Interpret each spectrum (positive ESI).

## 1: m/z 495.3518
87.0437 <12> <C4H7O2+> | 89.0595 <23> <C4H9O2+> | 133.0859 <58>
171.1138 <11> | 171.1400 <18> | 191.1416 <12> <C13H19O+>
221.1357 <11> | 227.2018 <11> | 311.2928 <100> <C20H39O2+>
312.3004 <56>
ID: Best ion formula, uncertain: C25H51O9+. (p = 0.58). RT 472 s.
Ranked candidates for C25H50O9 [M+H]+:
  CCCCCCCCCOCCOCCOCCOCCOCCOCCOCCOC(C)=O: 0.06
  CCCCCCCCCCCC(=O)OCCOCCOCCOCCOCCOCC(O)CO: 0.04
  other: 0.90

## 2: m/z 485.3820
81.0306 <3> | 89.0609 <4> | 166.0930 <3>
267.2679 <2> <C18H35O+> | 297.2564 <2> | 311.2939 <32> <C20H39O2+>
312.2986 <9> | 313.3144 <2> | 377.2087 <2>
485.3810 <100> <precursor>
ID: Best ion formula, uncertain: C28H53O6+. This scan alone may not settle the call. (p = 0.81). RT 475 s.
Ranked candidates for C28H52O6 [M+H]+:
  C=C(C)C(=O)OCCOCCOCCOC(=O)CCCCCCCCCCCCCCCCC: 0.15
  other: 0.85

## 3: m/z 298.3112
86.0962 <3> | 97.1015 <3> | 113.0986 <4>
143.0771 <4> | 163.1487 <7> <C12H19+> | 186.1821 <3>
256.2634 <100> <C16H34NO+ (loss of C3H6)> | 257.2631 <13> | 296.2881 <3>
298.3097 <89> <precursor>
ID: Likely formula C19H39NO ([M+H]+, ion C19H40NO+). (p = 0.87). RT 475 s.

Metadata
Organism: Homo sapiens
Acquired on: maXis impact HD
Method: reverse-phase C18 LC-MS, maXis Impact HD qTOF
Material: stool (fecal swab)
Extract: 90% ethanol-water
Project: American Gut Phase 1 - Metabolomics
Keywords: human, stool, fecal, metabolome
MassIVE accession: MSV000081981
